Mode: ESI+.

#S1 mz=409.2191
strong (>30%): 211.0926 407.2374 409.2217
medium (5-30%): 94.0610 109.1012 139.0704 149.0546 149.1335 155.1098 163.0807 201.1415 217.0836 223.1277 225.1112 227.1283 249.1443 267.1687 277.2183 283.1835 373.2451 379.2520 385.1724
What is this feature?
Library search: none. No confident formula. By mass alone: 149.1335 C11H17+, 109.1012 C8H13+. It comes off at 4.1 min.

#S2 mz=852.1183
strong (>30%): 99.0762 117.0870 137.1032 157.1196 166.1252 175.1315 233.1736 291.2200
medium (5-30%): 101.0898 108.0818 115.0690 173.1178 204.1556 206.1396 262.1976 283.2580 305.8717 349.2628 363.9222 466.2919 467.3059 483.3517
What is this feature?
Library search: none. No confident formula. By mass alone: 108.0818 C7H10N+. It comes off at 6.8 min.

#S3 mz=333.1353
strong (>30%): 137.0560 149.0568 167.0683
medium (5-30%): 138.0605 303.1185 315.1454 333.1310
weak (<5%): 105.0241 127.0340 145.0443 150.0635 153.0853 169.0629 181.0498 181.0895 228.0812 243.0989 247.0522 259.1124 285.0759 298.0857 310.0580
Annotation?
Tentative composition C18H21O6+. Another ion of the same compound would help confirm this. Much of the strong signal is not assigned to this ion. It comes off at 2.0 min.

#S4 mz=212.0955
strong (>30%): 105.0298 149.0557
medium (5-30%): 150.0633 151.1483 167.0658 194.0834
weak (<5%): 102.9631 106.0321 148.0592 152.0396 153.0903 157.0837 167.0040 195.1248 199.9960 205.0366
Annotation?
Tentative composition C9H16NaO4+. The selected precursor is its M+1 isotope peak. It comes off at 1.0 min.

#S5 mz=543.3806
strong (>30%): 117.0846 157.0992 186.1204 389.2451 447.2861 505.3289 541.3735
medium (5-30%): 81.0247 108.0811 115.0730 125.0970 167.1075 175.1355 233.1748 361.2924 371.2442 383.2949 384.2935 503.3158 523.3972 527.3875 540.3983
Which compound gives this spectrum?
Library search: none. No confident formula. By mass alone: 125.0970 C8H13O+, 108.0811 C7H10N+. It comes off at 5.2 min.

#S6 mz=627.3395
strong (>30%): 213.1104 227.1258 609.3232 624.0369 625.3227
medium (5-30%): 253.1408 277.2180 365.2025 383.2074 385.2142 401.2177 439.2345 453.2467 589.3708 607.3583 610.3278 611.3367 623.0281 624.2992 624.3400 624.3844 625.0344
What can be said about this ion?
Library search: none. No confident formula. Neutral losses: H2O to 609.3232. It comes off at 4.1 min.

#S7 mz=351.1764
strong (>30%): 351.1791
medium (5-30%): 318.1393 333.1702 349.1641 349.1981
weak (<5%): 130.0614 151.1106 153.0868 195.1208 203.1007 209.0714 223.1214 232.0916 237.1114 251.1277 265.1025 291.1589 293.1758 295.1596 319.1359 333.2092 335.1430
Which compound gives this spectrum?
Tentative composition C17H28NaO6+. The call may need more than this one scan. It comes off at 2.9 min.

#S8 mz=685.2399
strong (>30%): 163.0581 [C6H11O5+] 325.1150
medium (5-30%): 85.0219 111.0235 145.0485 [C6H9O4+] 159.0667 264.0801 276.9938 280.0555 289.0948 326.1106 347.0930 362.0875 389.0666 443.1266 [C12H27O17+] 487.1591 [C18H31O15+] 501.5626 507.0390 507.1221 [C16H27O18+] 527.1592 560.6270
weak (<5%): 251.0591
What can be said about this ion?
Tentative composition C24H45O22+. It comes off at 0.3 min.

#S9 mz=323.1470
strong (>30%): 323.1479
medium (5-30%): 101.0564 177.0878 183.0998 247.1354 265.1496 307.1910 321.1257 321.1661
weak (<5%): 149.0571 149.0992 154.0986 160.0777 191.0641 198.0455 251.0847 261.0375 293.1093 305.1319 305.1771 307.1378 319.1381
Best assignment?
Tentative composition C15H24NaO6+. The call may need more than this one scan. It comes off at 3.0 min.

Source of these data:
Organism: Homo sapiens
Acquired on: maXis
Material: skin
Clinical group: healthy
Title: DrugMetabolism
Keywords: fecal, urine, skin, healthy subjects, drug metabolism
